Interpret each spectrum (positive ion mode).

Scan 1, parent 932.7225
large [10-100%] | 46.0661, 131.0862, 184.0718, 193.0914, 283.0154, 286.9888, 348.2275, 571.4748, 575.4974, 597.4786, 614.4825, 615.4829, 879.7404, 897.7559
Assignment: Low-mass fragments fit 131.0862 C10H11+.

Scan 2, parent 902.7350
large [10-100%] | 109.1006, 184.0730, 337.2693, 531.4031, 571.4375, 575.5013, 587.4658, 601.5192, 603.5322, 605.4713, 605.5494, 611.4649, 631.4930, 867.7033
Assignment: Low-mass fragments fit 109.1006 C8H13+.

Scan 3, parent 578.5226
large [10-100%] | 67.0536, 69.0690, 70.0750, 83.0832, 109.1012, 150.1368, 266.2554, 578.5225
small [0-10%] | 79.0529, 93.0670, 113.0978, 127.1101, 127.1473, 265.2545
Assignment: Low-mass fragments fit 127.1473 C9H19+, 109.1012 C8H13+, 69.0690 C5H9+, 67.0536 C5H7+.

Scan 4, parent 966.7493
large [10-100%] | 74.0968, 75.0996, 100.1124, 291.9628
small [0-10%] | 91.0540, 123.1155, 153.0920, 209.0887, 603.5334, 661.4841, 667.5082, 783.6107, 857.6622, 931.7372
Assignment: Low-mass fragments fit 100.1124 C6H14N+, 91.0540 C7H7+, 74.0968 C4H12N+.

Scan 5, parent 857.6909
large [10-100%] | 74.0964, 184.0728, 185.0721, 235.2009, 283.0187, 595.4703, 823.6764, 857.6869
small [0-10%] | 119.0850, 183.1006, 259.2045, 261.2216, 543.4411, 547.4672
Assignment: Low-mass fragments fit 119.0850 C9H11+, 74.0964 C4H12N+.

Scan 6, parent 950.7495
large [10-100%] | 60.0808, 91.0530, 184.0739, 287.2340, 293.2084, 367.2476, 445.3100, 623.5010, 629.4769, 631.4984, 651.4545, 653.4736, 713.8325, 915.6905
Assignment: Low-mass fragments fit 60.0808 C3H10N+.

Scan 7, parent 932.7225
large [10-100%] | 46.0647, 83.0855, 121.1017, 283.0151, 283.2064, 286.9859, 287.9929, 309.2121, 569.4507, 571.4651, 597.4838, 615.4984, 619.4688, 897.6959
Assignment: Low-mass fragments fit 121.1017 C9H13+, 83.0855 C6H11+, 46.0647 C2H8N+.

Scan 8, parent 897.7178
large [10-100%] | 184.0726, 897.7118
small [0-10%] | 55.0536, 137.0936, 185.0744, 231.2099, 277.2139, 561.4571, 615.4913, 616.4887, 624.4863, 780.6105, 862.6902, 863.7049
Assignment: Low-mass fragments fit 55.0536 C4H7+.

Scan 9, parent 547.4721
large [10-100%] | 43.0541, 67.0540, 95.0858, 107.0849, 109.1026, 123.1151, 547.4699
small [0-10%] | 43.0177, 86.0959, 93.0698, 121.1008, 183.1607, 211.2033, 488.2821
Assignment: Low-mass fragments fit 121.1008 C9H13+, 107.0849 C8H11+, 95.0858 C7H11+, 93.0698 C7H9+, 86.0959 C5H12N+, 67.0540 C5H7+, 43.0541 C3H7+, 43.0177 C2H3O+.

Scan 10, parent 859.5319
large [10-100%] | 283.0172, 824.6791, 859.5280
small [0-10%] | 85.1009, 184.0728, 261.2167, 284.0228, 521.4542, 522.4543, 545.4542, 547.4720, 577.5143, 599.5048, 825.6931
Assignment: Low-mass fragments fit 85.1009 C6H13+.

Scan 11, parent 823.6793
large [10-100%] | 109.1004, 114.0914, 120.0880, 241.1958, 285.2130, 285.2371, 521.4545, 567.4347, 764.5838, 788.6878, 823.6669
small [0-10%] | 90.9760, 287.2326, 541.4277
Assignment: Tentative composition C53H91O6+.

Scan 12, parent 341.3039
large [10-100%] | 43.0549 [C3H7+], 57.0336 [C3H5O+], 57.0700 [C4H9+], 67.0554, 71.0853 [C5H11+], 81.0698 [C6H9+], 83.0848 [C6H11+], 85.0631, 85.1010 [C6H13+], 89.0595, 95.0858 [C7H11+], 97.1005 [C7H13+], 341.3043 [precursor]
small [0-10%] | 177.1643 [C13H21+]
Assignment: Composition C21H41O3+; not identified further. Confidence 1.00.

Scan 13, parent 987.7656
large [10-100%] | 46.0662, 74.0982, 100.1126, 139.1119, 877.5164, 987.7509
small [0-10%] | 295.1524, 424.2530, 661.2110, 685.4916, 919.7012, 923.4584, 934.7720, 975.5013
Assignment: Neutral losses: C5H8 to 919.7012. Low-mass fragments fit 139.1119 C9H15O+, 100.1126 C6H14N+.

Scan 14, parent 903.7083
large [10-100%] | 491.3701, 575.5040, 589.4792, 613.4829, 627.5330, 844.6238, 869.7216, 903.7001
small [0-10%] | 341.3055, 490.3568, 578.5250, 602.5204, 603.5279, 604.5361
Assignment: Neutral losses: H2S to 869.7216.

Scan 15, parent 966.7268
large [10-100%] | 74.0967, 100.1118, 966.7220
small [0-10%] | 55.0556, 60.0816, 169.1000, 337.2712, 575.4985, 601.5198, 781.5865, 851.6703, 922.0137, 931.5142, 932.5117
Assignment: Low-mass fragments fit 100.1118 C6H14N+, 74.0967 C4H12N+.

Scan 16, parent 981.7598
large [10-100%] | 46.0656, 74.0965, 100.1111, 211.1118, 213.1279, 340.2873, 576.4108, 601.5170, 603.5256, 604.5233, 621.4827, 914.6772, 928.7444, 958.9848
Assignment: Low-mass fragments fit 74.0965 C4H12N+, 46.0656 C2H8N+.

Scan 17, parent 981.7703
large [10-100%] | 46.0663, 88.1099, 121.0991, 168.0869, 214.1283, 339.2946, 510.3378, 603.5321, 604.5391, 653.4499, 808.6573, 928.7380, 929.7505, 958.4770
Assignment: Not annotated.

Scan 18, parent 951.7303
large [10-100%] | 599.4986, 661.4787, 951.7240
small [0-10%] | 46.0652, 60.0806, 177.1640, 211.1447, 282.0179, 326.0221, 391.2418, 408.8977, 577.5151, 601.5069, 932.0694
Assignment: Low-mass fragments fit 60.0806 C3H10N+, 46.0652 C2H8N+.

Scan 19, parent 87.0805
large [10-100%] | 43.0181 [C2H3O+], 55.0550 [C4H7+], 70.9415
Assignment: Tentative composition C5H11O+. The call may need more than this one scan. Confidence 0.78.

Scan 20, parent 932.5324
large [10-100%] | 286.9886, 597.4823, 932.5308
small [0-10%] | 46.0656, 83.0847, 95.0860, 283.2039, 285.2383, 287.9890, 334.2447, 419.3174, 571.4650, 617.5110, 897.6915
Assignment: Low-mass fragments fit 95.0860 C7H11+, 83.0847 C6H11+, 46.0656 C2H8N+.

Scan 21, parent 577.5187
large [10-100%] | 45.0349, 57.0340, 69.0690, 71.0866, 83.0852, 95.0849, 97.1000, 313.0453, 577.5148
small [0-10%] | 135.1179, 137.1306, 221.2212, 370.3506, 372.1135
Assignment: Composition C37H69O4+; not identified further.

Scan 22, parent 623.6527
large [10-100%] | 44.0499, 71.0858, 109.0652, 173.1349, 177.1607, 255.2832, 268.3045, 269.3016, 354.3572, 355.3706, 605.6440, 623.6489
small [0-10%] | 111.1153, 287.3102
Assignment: Neutral losses: H2O to 605.6440. Low-mass fragments fit 109.0652 C7H9O+, 71.0858 C5H11+, 44.0499 C2H6N+.

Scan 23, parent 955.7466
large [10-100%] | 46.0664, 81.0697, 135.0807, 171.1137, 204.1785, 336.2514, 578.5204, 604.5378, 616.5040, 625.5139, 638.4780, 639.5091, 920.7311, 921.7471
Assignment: Low-mass fragments fit 135.0807 C9H11O+, 81.0697 C6H9+.

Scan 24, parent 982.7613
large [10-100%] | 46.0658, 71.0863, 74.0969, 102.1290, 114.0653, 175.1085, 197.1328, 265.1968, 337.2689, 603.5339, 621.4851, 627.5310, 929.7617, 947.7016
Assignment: Low-mass fragments fit 114.0653 C4H8N3O+, 74.0969 C4H12N+, 46.0658 C2H8N+.

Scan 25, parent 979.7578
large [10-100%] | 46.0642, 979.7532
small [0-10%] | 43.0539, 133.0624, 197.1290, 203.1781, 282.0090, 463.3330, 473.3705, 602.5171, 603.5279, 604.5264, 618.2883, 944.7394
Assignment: Low-mass fragments fit 46.0642 C2H8N+, 43.0539 C3H7+.

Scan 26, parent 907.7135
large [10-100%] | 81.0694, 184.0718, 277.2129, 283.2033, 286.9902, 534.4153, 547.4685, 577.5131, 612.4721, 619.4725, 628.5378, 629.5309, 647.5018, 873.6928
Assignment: Low-mass fragments fit 81.0694 C6H9+.

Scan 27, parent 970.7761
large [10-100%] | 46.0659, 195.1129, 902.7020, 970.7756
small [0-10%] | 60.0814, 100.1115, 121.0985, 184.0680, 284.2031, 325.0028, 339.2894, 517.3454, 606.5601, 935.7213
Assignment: Low-mass fragments fit 100.1115 C6H14N+, 60.0814 C3H10N+.

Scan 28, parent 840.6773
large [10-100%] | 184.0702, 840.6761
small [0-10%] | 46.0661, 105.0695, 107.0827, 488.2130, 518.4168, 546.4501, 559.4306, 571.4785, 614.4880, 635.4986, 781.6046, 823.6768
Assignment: Neutral losses: C3H9N to 781.6046. Low-mass fragments fit 105.0695 C8H9+.

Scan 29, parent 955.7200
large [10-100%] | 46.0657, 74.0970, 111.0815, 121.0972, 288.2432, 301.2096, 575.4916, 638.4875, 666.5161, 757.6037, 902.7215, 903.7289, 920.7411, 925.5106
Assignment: Low-mass fragments fit 121.0972 C4H13N2O2+, 74.0970 C4H12N+, 46.0657 C2H8N+.

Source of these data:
Organism: Homo sapiens
Instrument: 6545 Q-TOF LC/MS
Project: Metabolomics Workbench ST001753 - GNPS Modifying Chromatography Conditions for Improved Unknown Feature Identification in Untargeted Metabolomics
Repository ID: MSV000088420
